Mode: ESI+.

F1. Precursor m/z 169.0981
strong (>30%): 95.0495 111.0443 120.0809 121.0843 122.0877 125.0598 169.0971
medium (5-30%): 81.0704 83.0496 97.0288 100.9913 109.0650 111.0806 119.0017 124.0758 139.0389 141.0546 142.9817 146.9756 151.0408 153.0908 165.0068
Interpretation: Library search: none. Formula: undetermined. Precursor loses CH3NO to 124.0758. Small ions: 125.0598 C7H9O2+, 124.0758 C7H10NO+, 120.0809 C8H10N+, 111.0806 C7H11O+, 111.0443 C6H7O2+, 109.0650 C7H9O+, 97.0288 C5H5O2+, 95.0495 C6H7O+, 83.0496 C5H7O+, 81.0704 C6H9+. Often a marker: 120.0809 (phenylalanine immonium); isomers are possible. RT 33 s.

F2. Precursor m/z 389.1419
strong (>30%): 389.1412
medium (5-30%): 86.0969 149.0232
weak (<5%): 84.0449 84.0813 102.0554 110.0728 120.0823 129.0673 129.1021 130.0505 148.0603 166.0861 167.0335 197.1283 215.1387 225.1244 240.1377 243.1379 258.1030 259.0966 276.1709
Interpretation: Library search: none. Formula: undetermined. Small ions: 130.0505 C5H8NO3+, 129.1021 C6H13N2O+, 102.0554 C4H8NO2+, 86.0969 C5H12N+, 84.0813 C5H10N+, 84.0449 C4H6NO+. Often a marker: 86.0969 (leucine or isoleucine immonium); isomers are possible. RT 33 s.

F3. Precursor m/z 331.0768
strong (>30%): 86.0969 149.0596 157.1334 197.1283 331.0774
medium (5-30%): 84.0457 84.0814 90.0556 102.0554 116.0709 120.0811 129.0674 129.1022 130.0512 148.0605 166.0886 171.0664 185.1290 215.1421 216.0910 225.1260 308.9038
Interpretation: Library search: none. Formula: undetermined. Small ions: 171.0664 C9H7N4+, 148.0605 C5H10NO4+, 129.1022 C6H13N2O+, 120.0811 C8H10N+, 116.0709 C5H10NO2+, 102.0554 C4H8NO2+, 90.0556 C3H8NO2+, 86.0969 C5H12N+, 84.0814 C5H10N+. Often a marker: 120.0811 (phenylalanine immonium), 86.0969 (leucine or isoleucine immonium), 84.0814 (lysine or pipecolate immonium); isomers are possible. RT 35 s.

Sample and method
Organism: Homo sapiens
Acquired on: Q Exactive
Preparation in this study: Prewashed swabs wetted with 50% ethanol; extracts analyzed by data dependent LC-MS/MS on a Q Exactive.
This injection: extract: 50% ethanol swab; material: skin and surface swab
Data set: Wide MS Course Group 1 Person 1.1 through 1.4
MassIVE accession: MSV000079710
